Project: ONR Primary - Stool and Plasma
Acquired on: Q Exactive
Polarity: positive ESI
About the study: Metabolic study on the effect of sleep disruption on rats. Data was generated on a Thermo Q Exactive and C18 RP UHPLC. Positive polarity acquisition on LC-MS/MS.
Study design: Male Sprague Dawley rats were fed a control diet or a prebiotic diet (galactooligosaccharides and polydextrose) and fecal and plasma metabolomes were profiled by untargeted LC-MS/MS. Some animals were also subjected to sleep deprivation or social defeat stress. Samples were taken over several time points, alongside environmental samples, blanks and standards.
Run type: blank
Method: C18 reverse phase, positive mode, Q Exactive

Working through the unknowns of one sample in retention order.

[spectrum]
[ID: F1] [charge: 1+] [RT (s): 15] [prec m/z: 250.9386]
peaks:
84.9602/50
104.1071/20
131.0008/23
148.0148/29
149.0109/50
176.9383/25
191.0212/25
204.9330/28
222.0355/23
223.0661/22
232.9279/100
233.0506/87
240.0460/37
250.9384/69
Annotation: Precursor loses H2O to 232.9279, CH2O2 to 204.9330, C2H2O3 to 176.9383.

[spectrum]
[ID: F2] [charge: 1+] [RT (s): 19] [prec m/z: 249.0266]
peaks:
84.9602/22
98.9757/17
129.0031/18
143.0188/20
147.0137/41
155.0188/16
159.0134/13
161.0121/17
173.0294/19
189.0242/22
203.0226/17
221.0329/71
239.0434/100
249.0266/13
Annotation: Precursor loses CO to 221.0329, CH2O2 to 203.0226.

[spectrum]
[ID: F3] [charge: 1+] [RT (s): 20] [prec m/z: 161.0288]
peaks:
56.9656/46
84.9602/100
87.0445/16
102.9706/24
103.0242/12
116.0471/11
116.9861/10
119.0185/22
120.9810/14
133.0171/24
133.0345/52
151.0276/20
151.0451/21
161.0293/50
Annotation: Precursor loses CO to 133.0345, C2H2O to 119.0185. Small ions: 87.0445 C4H7O2+.

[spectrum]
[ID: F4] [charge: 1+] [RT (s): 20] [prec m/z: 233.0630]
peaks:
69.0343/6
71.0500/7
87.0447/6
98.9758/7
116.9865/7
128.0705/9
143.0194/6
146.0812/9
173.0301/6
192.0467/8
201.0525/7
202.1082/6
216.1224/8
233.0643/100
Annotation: Small ions: 128.0705 C6H10NO2+, 87.0447 C4H7O2+.

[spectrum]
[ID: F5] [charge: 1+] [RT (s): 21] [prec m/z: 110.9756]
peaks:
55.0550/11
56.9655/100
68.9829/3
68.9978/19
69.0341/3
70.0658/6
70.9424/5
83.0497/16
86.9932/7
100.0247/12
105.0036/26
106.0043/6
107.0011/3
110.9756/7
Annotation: Reads as calcium adduct ion (CaC3H3O2+). Confidence 0.53.

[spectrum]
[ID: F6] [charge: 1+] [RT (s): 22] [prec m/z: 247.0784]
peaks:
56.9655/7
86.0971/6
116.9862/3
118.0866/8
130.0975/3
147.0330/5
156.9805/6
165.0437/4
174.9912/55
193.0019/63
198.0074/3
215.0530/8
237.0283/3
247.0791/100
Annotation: Precursor loses CH4O to 215.0530.

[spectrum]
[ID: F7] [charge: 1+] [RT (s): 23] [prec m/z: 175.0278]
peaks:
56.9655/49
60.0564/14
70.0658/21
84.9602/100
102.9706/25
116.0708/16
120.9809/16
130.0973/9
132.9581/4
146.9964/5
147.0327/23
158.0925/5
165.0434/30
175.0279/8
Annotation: Reads as calcium adduct ion (CaC5H11O4+). Confidence 0.51.

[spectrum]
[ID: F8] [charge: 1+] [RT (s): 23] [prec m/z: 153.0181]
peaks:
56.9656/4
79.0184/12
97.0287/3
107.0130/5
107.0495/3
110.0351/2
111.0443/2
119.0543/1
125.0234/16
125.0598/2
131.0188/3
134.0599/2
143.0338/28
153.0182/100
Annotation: Composition C7H5O4+; not identified further. Confidence 1.00.
Annotated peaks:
m/z 79.0184 C5H3O+ loss of C2H2O3
m/z 97.0287 C5H5O2+ loss of C2O2
m/z 125.0234 C6H5O3+ loss of CO
m/z 153.0182 precursor

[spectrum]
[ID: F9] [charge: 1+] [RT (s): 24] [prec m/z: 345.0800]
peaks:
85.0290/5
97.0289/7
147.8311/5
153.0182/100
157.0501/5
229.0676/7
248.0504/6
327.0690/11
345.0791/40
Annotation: Small ions: 97.0289 C5H5O2+. Ranked ion formulas (unconfirmed): C12H18NaO10+ (82% of fragment height).

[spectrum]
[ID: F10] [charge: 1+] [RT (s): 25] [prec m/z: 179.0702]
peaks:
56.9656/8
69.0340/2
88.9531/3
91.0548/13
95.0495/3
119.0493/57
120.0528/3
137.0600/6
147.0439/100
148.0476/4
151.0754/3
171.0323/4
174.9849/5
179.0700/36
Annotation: [M+H]+ of C10H10O3; probably Methyl 4-hydroxycinnamate, COC(=O)C=Cc1ccc(O)cc1 or a near isomer. Class: Cinnamic acids and derivatives. Confidence 0.73.
Chance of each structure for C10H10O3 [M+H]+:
Methyl 4-hydroxycinnamate, COC(=O)C=Cc1ccc(O)cc1: 0.32
methyl (2E)-3-(3-hydroxyphenyl)acrylate, COC(=O)C=Cc1cccc(O)c1: 0.04
something else: 0.64
Annotated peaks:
m/z 91.0548 C7H7+ loss of C3H4O3
m/z 119.0493 C8H7O+ loss of C2H4O2
m/z 137.0600 C8H9O2+ loss of C2H2O
m/z 147.0439 C9H7O2+ loss of CH4O
m/z 179.0700 precursor

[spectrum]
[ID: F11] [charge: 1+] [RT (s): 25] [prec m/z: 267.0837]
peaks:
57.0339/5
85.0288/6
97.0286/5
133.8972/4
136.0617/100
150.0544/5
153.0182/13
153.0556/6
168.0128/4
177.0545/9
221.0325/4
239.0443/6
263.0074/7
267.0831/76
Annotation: Composition C11H16NaO6+; not identified further. Another ion of the same compound would help confirm this. Some main peaks are unassigned, so the spectrum may be mixed.

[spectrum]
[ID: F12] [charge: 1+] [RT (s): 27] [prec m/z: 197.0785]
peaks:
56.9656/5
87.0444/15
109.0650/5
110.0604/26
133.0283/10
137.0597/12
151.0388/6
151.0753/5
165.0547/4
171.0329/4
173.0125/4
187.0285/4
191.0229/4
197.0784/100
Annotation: Ion formula probably C8H14NaO4+. The call may need more than this one scan.

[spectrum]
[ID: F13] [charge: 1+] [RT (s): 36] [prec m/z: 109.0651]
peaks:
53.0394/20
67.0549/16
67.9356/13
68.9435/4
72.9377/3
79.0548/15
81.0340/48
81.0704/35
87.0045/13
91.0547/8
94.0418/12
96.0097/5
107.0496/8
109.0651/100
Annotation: C7H9O+; most likely C7H8O as [M+H]+. No structure assigned. Confidence 0.86.
Annotated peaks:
m/z 53.0394 C4H5+ loss of C3H4O
m/z 67.0549 C5H7+ loss of C2H2O
m/z 79.0548 C6H7+ loss of CH2O
m/z 81.0340 C5H5O+ loss of C2H4
m/z 81.0704 C6H9+ loss of CO
m/z 91.0547 C7H7+ loss of H2O
m/z 94.0418 C6H6O+•
m/z 109.0651 precursor

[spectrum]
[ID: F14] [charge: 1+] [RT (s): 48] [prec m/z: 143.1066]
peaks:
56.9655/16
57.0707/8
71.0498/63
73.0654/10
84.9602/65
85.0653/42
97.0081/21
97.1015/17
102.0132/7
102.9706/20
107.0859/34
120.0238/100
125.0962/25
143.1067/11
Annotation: Composition C8H15O2+; not identified further.

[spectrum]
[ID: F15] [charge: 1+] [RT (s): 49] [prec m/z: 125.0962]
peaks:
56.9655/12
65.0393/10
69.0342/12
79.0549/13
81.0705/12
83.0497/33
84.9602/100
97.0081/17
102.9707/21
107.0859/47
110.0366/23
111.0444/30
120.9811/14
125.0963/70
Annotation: C8H13O+; most likely C8H12O as [M+H]+. No structure assigned. Some main peaks are unassigned, so the spectrum may be mixed.

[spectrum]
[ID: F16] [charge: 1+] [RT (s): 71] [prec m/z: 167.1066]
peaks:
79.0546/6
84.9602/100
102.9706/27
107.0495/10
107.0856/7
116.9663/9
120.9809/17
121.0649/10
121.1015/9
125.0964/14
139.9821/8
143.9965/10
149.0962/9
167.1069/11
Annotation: C10H15O2+; most likely C10H14O2 as [M+H]+. No structure assigned. Some main peaks are unassigned, so the spectrum may be mixed.

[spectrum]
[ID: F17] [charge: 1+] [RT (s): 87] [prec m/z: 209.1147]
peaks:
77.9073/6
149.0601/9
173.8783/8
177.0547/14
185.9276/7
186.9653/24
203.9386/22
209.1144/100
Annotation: Ion formula probably C10H18NaO3+. The call may need more than this one scan.

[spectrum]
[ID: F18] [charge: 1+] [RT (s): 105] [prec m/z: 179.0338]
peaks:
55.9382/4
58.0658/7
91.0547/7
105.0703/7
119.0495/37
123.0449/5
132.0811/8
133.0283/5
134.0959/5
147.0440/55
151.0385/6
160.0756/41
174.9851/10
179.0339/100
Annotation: C9H7O4+; most likely C9H6O4 as [M+H]+. No structure assigned.

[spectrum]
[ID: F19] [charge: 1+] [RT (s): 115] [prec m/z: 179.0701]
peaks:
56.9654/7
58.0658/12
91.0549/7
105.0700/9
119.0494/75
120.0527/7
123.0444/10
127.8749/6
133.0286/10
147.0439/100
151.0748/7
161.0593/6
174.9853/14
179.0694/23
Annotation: [M+H]+ of C10H10O3; probably Methyl 4-hydroxycinnamate, COC(=O)C=Cc1ccc(O)cc1 or a near isomer. Confidence 0.71.
Chance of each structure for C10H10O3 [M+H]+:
Methyl 4-hydroxycinnamate, COC(=O)C=Cc1ccc(O)cc1: 0.31
methyl (2E)-3-(3-hydroxyphenyl)acrylate, COC(=O)C=Cc1cccc(O)c1: 0.04
something else: 0.65
Annotated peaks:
m/z 91.0549 C7H7+ loss of C3H4O3
m/z 105.0700 C8H9+ loss of C2H2O3
m/z 119.0494 C8H7O+ loss of C2H4O2
m/z 123.0444 C7H7O2+ loss of C3H4O
m/z 133.0286 C8H5O2+ loss of C2H6O
m/z 147.0439 C9H7O2+ loss of CH4O
m/z 151.0748 C9H11O2+ loss of CO
m/z 161.0593 C10H9O2+ loss of H2O
m/z 179.0694 precursor

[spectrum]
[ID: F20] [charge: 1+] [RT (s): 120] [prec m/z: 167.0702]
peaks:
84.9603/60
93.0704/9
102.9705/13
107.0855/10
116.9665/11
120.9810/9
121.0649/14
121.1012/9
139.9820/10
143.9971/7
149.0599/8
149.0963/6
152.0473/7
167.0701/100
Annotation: Composition C9H11O3+; not identified further.

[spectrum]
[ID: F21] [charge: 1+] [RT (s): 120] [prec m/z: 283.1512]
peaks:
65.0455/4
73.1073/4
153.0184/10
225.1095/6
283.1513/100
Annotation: Ion formula probably C13H24NaO5+.

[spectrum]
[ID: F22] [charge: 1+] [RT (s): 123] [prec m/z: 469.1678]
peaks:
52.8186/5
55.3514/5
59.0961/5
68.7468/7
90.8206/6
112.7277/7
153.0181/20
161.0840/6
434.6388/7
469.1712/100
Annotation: Composition C20H30NaO11+; not identified further. This scan alone may not settle the call.

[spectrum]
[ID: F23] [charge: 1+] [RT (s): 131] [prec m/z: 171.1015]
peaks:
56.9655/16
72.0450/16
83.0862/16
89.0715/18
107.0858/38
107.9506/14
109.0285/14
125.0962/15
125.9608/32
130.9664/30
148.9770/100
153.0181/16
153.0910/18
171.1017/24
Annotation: Ion formula probably C9H15O3+. Some main peaks are unassigned, so the spectrum may be mixed.

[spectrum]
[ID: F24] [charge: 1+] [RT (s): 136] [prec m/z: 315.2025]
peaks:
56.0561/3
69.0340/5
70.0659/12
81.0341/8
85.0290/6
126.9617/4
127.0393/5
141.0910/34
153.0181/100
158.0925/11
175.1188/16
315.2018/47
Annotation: Ion formula probably C14H27N4O4+. Confidence 0.64.
Chance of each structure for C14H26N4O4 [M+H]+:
CCCCCC(=O)CC(=O)NC(CCCNC(=N)N)C(=O)O (in silico): 0.12
something else: 0.88
Annotated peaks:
m/z 69.0340 C4H5O+
m/z 70.0659 C4H8N+
m/z 81.0341 C5H5O+
m/z 85.0290 C4H5O2+
m/z 127.0393 C6H7O3+
m/z 141.0910 C8H13O2+
m/z 153.0181 C7H5O4+
m/z 158.0925 C6H12N3O2+
m/z 175.1188 C6H15N4O2+
m/z 315.2018 precursor

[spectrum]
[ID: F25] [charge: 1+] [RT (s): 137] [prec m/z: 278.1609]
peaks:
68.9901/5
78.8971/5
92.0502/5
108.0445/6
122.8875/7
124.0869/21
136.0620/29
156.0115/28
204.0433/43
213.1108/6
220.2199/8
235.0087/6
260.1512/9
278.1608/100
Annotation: Precursor loses H2O to 260.1512. Small ions: 136.0620 C5H6N5+, 124.0869 C6H10N3+.

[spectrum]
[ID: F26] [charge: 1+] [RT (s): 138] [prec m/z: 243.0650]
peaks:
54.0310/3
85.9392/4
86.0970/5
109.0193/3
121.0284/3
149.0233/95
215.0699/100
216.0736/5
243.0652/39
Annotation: C14H11O4+; most likely C14H10O4 as [M+H]+. No structure assigned. Confidence 0.87.
Chance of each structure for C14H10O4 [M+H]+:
6-hydroxy-3-(4-hydroxyphenyl)-3H-1-benzofuran-2-one, O=C1Oc2cc(O)ccc2C1c1ccc(O)cc1: 0.11
something else: 0.89
Annotated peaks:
m/z 149.0233 C8H5O3+ loss of C6H6O
m/z 215.0699 C13H11O3+ loss of CO
m/z 243.0652 precursor

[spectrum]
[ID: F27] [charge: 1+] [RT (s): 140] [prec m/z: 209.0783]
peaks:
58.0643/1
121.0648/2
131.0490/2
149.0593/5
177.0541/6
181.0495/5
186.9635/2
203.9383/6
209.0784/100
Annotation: No confident match or formula.

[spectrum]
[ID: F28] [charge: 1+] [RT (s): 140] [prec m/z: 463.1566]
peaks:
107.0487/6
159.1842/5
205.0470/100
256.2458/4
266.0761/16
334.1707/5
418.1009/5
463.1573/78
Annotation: [M+Na]+ of C21H28O10; best candidate, uncertain: COc1cc(C(O)C(CO)Oc2c(OC)cc(C(O)C(O)CO)cc2OC)ccc1O. This scan alone may not settle the call. Confidence 0.55.
Chance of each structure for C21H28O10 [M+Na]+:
COc1cc(C(O)C(CO)Oc2c(OC)cc(C(O)C(O)CO)cc2OC)ccc1O: 0.55
something else: 0.45
Annotated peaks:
m/z 107.0487 C7H7O+
m/z 205.0470 C9H10NaO4+
m/z 266.0761 C11H15NaO6+•
m/z 463.1573 precursor

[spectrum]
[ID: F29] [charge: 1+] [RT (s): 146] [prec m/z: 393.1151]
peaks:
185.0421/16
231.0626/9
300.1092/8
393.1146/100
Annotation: C17H22NaO9+; most likely C17H22O9 as [M+Na]+. No structure assigned. Confidence 0.82.
Chance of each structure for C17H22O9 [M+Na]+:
Aceratioside, O=C(O)C1CCc2c(cc(O)cc2OC2OC(CO)C(O)C(O)C2O)C1: 0.38
COc1cc(C=CC(=O)OC2OC(CO)C(O)C(O)C2O)cc(OC)c1: 0.15
COc1cccc(OC)c1C=CC(=O)OC1OC(CO)C(O)C(O)C1O: 0.09
something else: 0.38
Annotated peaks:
m/z 185.0421 C6H10NaO5+
m/z 231.0626 C11H12NaO4+
m/z 393.1146 precursor
